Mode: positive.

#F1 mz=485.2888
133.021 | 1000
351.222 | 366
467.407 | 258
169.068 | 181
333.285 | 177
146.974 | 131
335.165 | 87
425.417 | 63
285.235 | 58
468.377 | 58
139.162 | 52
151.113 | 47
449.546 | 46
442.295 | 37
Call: Tentative composition C29H41O6+. This scan alone may not settle the call. Some main peaks are unassigned, so the spectrum may be mixed. Retention 20.1 min.

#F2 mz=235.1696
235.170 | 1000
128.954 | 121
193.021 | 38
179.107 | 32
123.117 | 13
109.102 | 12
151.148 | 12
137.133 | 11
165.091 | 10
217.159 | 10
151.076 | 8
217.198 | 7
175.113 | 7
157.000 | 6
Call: Ion C15H23O2+, likely [M+H]+ of C15H22O2; structure open. Retention 20.3 min.

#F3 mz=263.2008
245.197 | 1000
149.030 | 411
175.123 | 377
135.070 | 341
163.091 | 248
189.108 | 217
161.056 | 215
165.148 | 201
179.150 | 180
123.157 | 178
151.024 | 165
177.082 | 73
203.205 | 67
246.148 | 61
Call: The ion is C17H27O2+. This scan alone may not settle the call. Some main peaks are unassigned, so the spectrum may be mixed. Retention 19.9 min.

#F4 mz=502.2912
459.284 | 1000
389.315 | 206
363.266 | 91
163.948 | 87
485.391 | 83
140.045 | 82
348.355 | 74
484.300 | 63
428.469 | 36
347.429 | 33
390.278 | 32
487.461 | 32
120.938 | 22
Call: Ion C23H46NNaO7P+, likely [M+Na]+ of C23H46NO7P; structure open. Class: Glycerophospholipids. This scan alone may not settle the call. Retention 19.8 min.
Peak assignments: 459.284 C22H45NaO6P+; 363.266 C19H40O4P+

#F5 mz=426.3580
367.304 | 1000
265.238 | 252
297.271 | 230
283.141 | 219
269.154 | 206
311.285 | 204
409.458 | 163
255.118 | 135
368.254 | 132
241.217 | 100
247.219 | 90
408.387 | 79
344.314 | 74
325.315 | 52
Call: Tentative composition C25H48NO4+. This scan alone may not settle the call. Retention 19.5 min.

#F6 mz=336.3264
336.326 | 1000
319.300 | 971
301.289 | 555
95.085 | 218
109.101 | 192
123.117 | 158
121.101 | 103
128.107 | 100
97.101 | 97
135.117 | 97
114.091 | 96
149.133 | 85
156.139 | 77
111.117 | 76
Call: The ion is C22H42NO+. Retention 20.4 min.
Peak assignments: 336.326 C22H42NO+ (precursor); 319.300 C22H39O+; 301.289 C22H37+; 156.139 C9H18NO+; 149.133 C11H17+; 135.117 C10H15+; 128.107 C7H14NO+; 123.117 C9H15+; 121.101 C9H13+; 114.091 C6H12NO+; 111.117 C8H15+; 109.101 C8H13+; 97.101 C7H13+; 95.085 C7H11+

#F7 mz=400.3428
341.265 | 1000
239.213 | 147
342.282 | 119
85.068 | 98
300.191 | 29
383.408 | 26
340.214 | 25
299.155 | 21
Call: The ion is C23H46NO4+. Some main peaks are unassigned, so the spectrum may be mixed. Retention 19.2 min.

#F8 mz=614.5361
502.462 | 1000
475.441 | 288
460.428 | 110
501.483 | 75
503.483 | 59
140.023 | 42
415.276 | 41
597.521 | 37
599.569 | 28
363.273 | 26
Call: Tentative composition C36H72NO6+. This scan alone may not settle the call. Retention 19.5 min.
Peak assignments: 503.483 C34H63O2+; 502.462 C33H60NO2+

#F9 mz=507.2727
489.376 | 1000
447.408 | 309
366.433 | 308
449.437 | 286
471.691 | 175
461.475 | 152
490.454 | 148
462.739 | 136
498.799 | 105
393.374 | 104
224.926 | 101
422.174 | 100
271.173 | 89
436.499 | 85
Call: The ion is C29H40NaO6+. This ion alone may not settle the call. Some main peaks are unassigned, so the spectrum may be mixed. Retention 20.6 min.

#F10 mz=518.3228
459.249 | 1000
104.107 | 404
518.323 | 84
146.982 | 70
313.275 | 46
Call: Likely the lipid LPC 16:0 (C24H50NO7P, [M+Na]+). Retention 19.2 min.
Peak assignments: 518.323 C24H50NNaO7P+ (precursor); 459.249 C21H41NaO7P+; 313.275 C19H37O3+; 146.982 C2H5NaO4P+; 104.107 C5H14NO+

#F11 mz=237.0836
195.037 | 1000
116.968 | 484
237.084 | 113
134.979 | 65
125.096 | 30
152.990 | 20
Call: Probably not a sample metabolite as such: calcium adduct ion, CaC8H21O3S+. Retention 20.3 min.

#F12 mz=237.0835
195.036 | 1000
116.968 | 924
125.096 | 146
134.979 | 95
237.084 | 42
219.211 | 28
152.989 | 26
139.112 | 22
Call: Probably not a sample metabolite as such: calcium adduct ion, CaC8H21O3S+. Retention 19.4 min.

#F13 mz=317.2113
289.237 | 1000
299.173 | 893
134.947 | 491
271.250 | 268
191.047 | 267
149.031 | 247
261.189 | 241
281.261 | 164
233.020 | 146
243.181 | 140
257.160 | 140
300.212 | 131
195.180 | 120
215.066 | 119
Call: The ion is C20H29O3+. This scan alone may not settle the call. Retention 19.7 min.

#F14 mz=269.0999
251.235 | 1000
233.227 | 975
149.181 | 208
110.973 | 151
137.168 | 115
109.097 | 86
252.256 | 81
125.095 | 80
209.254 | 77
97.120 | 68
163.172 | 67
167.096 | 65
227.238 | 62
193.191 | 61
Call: Tentative composition C17H17OS+. This scan alone may not settle the call. Some main peaks are unassigned, so the spectrum may be mixed. Retention 19.5 min.

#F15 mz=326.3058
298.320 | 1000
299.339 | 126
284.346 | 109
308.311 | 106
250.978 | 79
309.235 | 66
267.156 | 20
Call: The ion is C20H40NO2+. Some main peaks are unassigned, so the spectrum may be mixed. Retention 19.6 min.

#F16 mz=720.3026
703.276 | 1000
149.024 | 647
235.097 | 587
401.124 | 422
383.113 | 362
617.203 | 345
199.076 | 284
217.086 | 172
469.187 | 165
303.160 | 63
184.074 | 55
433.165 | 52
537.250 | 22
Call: Tentative composition C39H46NO12+. Retention 19.3 min.
Peak assignments: 703.276 C39H43O12+; 617.203 C34H33O11+; 469.187 C26H29O8+; 433.165 C26H25O6+; 401.124 C21H21O8+; 383.113 C21H19O7+; 303.160 C18H23O4+; 235.097 C13H15O4+; 217.086 C13H13O3+; 199.076 C13H11O2+; 149.024 C8H5O3+

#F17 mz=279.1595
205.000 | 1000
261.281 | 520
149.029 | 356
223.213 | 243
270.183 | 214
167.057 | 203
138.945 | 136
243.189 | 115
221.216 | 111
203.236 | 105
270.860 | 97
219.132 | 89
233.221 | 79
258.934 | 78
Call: The ion is C16H23O4+. This scan alone may not settle the call. Some main peaks are unassigned, so the spectrum may be mixed. Retention 20.1 min.

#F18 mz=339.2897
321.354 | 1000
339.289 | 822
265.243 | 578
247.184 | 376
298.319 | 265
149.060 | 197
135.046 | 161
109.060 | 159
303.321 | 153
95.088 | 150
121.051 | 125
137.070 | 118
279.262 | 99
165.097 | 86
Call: The ion is C21H39O3+. This scan alone may not settle the call. Some main peaks are unassigned, so the spectrum may be mixed. Retention 19.8 min.

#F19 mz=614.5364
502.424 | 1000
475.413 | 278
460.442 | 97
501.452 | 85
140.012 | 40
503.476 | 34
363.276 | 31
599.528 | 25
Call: Reads as inorganic or metal-containing ion. This scan alone may not settle the call. Retention 20.5 min.

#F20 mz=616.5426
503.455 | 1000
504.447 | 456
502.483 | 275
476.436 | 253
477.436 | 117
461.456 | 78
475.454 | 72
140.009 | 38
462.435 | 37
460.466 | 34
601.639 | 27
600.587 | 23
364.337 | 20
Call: Tentative composition C36H72NO6+. What was isolated is the M+2 isotope of that ion. Retention 19.6 min.

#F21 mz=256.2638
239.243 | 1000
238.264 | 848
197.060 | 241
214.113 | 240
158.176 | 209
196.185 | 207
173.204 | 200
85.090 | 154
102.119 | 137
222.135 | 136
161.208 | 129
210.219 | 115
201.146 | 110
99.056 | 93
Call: Tentative composition C16H34NO+. Some main peaks are unassigned, so the spectrum may be mixed. Retention 20.2 min.

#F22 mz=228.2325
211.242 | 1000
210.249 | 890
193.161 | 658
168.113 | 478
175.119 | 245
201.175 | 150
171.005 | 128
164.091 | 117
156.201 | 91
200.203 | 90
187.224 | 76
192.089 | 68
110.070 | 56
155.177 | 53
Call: Tentative composition C14H30NO+. Some main peaks are unassigned, so the spectrum may be mixed. Retention 20.1 min.

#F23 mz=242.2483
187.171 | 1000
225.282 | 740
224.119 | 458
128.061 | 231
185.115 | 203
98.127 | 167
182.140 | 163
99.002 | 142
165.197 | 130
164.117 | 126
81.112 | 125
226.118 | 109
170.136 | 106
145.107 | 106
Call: Tentative composition C15H32NO+. This scan alone may not settle the call. Some main peaks are unassigned, so the spectrum may be mixed. Retention 19.7 min.

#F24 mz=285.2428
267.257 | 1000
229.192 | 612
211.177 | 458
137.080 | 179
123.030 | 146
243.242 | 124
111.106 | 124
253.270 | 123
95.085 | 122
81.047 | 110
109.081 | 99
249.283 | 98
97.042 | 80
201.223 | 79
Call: Tentative composition C17H33O3+. Some main peaks are unassigned, so the spectrum may be mixed. Retention 20.2 min.

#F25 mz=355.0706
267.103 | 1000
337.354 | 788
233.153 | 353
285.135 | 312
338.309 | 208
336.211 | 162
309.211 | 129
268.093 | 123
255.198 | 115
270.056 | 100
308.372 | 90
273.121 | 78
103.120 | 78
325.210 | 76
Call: Reads as siloxane background ion. This scan alone may not settle the call. Retention 20.6 min.

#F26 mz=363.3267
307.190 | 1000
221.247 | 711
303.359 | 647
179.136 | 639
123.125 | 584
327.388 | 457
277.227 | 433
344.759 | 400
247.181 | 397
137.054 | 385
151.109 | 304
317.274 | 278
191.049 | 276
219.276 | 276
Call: Tentative composition C24H43O2+. This scan alone may not settle the call. Some main peaks are unassigned, so the spectrum may be mixed. Retention 20.4 min.

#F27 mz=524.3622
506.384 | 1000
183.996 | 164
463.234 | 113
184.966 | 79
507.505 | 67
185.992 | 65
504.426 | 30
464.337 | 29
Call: Tentative composition C26H53NO7P+. What was isolated is the M+2 isotope of that ion. Retention 19.9 min.

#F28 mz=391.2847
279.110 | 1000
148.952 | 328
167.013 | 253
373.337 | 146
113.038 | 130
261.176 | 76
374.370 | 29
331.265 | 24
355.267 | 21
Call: The ion is C24H39O4+. This scan alone may not settle the call. Some main peaks are unassigned, so the spectrum may be mixed. Retention 19.9 min.

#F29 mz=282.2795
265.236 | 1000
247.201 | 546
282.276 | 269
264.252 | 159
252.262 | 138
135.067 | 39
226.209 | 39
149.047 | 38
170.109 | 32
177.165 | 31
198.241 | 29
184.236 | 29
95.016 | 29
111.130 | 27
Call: Tentative composition C18H36NO+. Some main peaks are unassigned, so the spectrum may be mixed. Retention 19.9 min.

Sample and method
Organism: Homo sapiens
MS platform: LTQ Orbitrap Velos
Material: Calu-3 2B4 cells
Method: lipidomics, positive mode
Time: 0 hours
Treatment: icMERS-CoV infection
Project: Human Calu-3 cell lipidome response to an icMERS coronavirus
